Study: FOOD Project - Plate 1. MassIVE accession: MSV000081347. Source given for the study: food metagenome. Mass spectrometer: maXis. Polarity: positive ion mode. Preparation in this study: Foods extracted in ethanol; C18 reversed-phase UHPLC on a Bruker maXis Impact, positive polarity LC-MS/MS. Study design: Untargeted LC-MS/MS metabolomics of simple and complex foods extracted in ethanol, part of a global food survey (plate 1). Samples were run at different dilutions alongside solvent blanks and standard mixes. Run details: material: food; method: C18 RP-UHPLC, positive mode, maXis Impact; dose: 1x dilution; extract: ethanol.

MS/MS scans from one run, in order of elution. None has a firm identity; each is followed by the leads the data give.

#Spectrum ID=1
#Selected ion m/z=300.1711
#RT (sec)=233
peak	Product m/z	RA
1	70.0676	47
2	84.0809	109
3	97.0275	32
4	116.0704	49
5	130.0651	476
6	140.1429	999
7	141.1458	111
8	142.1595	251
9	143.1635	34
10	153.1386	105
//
Candidate ion formulas, none certain: C17H22N3O2+ (score 0.81, explains 62%). The first would be C17H21N3O2 as [M+H]+. Under C17H22N3O2+: fragments: 153.1386 C9H17N2+, 140.1429 C9H18N+, 130.0651 C9H8N+, 116.0704 C5H10NO2+, 84.0809 C5H10N+. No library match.

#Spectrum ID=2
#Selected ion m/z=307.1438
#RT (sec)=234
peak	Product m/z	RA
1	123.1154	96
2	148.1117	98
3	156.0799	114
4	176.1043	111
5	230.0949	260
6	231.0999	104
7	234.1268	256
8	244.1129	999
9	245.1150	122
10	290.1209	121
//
Candidate ion formulas, none certain: C19H19N2O2+ (score 0.82, explains 41%); C11H23N4O4S+ (score 0.10, explains 49%). The first would be C19H18N2O2 as [M+H]+. Under C19H19N2O2+: assigned ions: 244.1129 C18H14N+, 234.1268 C17H16N+, 148.1117 C10H14N+. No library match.

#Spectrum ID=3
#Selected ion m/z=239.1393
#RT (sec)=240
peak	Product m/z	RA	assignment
1	82.0654	428	C5H8N+ (C7H11NO3 lost)
2	94.0653	999	C6H8N+ (C6H11NO3 lost)
3	108.0808	438	C7H10N+ (C5H9NO3 lost)
4	110.0610	596	C6H8NO+ (C6H11NO2 lost)
5	134.0957	278	C9H12N+ (C3H7NO3 lost)
6	138.0556	772	C7H8NO2+ (C5H11NO lost)
7	148.1125	626	C10H14N+ (C2H5NO3 lost)
8	150.1291	779
9	194.1163	351
10	196.1323	452
//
Tentative composition C12H19N2O3+.
Ranked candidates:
  CCC(C)C1C(=O)OCc2ccc(C=O)n21 as [M+NH4]+ (0.05)
  CC(=O)NCCCCn1c(C=O)ccc1CO as [M+H]+ (0.05)
  none of these (0.90)

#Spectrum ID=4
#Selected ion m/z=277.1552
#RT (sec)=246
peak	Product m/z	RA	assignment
1	84.0806	123	C5H10N+ (C10H11NO3 lost)
2	103.0535	88	C8H7+ (C7H14N2O3 lost)
3	120.0806	689	C8H10N+ (C7H11NO3 lost)
4	130.0866	999	C6H12NO2+ (C9H9NO lost)
5	134.0593	98	C8H8NO+ (C7H13NO2 lost)
6	166.0726	110
7	182.0973	74	C13H12N+ (C2H9NO3 lost)
8	183.1004	224
9	211.0966	97
10	229.1040	62
//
Tentative composition C15H21N2O3+. Class: Carboxylic acids and derivatives.
Ranked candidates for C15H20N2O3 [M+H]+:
  NC(Cc1ccccc1)C(=O)N1CCCCC1C(=O)O (0.06)
  CC1(C(=O)O)CCCN1C(=O)C(N)Cc1ccccc1 (0.05)
  CC(C(=O)O)N1C(=O)C(Cc2ccccc2)NC1(C)C (0.04)
  none of these (0.85)

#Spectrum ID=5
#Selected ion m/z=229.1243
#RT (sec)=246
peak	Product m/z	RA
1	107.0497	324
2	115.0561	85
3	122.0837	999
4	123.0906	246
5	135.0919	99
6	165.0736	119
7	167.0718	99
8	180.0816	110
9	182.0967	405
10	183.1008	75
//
Small ions: 107.0497 C7H7O+. No confident formula. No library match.

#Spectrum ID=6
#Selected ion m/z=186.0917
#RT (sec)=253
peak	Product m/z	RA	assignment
1	91.0542	97	C7H7+ (C5H5NO lost)
2	110.0593	84	C6H8NO+ (C6H4 lost)
3	117.0687	147
4	141.0722	76
5	143.0742	121
6	144.0810	999	C10H10N+ (C2H2O lost)
7	155.0620	145
8	167.0752	133
9	168.0799	128
10	186.0939	97
//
Tentative composition C12H12NO+. This spectrum alone may not be enough to confirm it.

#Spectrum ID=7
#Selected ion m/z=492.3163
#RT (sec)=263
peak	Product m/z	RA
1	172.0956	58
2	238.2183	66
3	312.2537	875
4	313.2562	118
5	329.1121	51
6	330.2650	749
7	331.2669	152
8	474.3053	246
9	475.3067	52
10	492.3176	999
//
Neutral losses: H2O to 474.3053, C6H10O5 to 330.2650, C6H12O6 to 312.2537. No confident formula. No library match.

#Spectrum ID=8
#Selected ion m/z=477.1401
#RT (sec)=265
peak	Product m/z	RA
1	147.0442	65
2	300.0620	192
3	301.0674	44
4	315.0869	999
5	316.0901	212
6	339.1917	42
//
Neutral losses: C6H10O5 to 315.0869. No confident formula. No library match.

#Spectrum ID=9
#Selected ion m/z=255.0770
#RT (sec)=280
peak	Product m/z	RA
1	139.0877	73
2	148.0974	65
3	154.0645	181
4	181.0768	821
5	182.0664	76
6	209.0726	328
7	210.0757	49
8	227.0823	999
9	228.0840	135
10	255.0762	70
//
Neutral losses: CO to 227.0823, CH2O2 to 209.0726, C2H2O3 to 181.0768. No confident formula. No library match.

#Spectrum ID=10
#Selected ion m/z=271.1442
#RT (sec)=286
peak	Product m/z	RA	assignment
1	121.0752	465	C7H9N2+ (C9H10O2 lost)
2	133.0759	196	C8H9N2+ (C8H10O2 lost)
3	134.0828	165
4	135.0911	523	C8H11N2+ (C8H8O2 lost)
5	136.0973	215
6	162.0802	270
7	180.0898	639	C9H12N2O2+•
8	225.1387	298	C15H17N2+ (CH2O2 lost)
9	253.1339	582	C16H17N2O+ (H2O lost)
10	271.1436	999	precursor
//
C16H19N2O2+; most likely C16H18N2O2 as [M+H]+. No structure assigned.

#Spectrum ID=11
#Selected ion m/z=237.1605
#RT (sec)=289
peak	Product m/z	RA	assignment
1	121.0765	229	C7H9N2+ (C6H12O2 lost)
2	122.0818	76
3	135.0915	293	C8H11N2+ (C5H10O2 lost)
4	136.0986	69
5	163.0865	318	C9H11N2O+ (C4H10O lost)
6	181.0974	999	C9H13N2O2+ (C4H8 lost)
7	182.1010	61
8	191.1559	217
9	219.1488	95	C13H19N2O+ (H2O lost)
10	237.1609	253	precursor
//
C13H21N2O2+; most likely C13H20N2O2 as [M+H]+. No structure assigned. This scan alone may not settle the call.
Ranked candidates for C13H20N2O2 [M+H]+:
  2-[4,6-dimethyl-2-(3-methylbutyl)pyrimidin-5-yl]acetic acid, Cc1nc(CCC(C)C)nc(C)c1CC(=O)O (0.08)
  Cc1nc(CC(C)C)nc(C)c1C(C)C(=O)O (0.05)
  none of these (0.87)

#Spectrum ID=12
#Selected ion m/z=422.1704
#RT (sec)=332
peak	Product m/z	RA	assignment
1	263.0815	999	C16H11N2O2+ (C7H13NO3 lost)
2	264.0861	128
3	281.0942	395
4	282.0913	68	C20H12NO+ (C3H12N2O4 lost)
5	291.0769	68	C17H11N2O3+ (C6H13NO2 lost)
6	309.0873	300	C17H13N2O4+ (C6H11NO lost)
7	310.0936	54
8	357.2328	41
9	365.1048	45
10	422.1682	80	precursor
//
C23H24N3O5+; most likely C23H23N3O5 as [M+H]+. No structure assigned.
Ranked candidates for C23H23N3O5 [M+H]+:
  CC(C)CC(NC(=O)c1cc2c([nH]c3ccccc32)c(-c2ccc(CO)o2)n1)C(=O)O (in silico) (0.11)
  CCC(C)C(NC(=O)c1cc2c([nH]c3ccccc32)c(-c2ccc(CO)o2)n1)C(=O)O (in silico) (0.08)
  none of these (0.81)

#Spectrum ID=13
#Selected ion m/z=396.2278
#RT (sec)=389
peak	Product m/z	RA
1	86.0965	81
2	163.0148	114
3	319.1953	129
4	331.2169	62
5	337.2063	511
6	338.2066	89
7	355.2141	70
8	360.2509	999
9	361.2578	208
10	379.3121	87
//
Neutral losses: HCl to 360.2509. Small ions: 86.0965 C5H12N+. No confident formula. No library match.

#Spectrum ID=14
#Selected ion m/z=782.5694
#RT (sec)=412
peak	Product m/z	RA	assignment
1	146.9816	166
2	184.0737	999	C5H15NO4P+
3	185.0764	53
4	575.5031	59	C37H67O4+
5	597.4869	106
6	598.4880	38
7	721.4799	95
8	722.4822	52
9	780.5510	170
10	782.5706	102	precursor
//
Tentative composition C44H81NO8P+. Class: Glycerophospholipids.

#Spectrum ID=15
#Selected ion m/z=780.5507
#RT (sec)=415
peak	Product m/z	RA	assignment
1	146.9821	208	C2H5NaO4P+
2	184.0736	999
3	185.0767	52
4	575.5043	79
5	597.4852	119
6	598.4890	56
7	721.4773	127	C39H71NaO8P+ (C3H9N lost)
8	722.4804	63
9	723.4904	31
10	780.5519	171	precursor
//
Tentative composition C42H80NNaO8P+. Class: Glycerophospholipids.
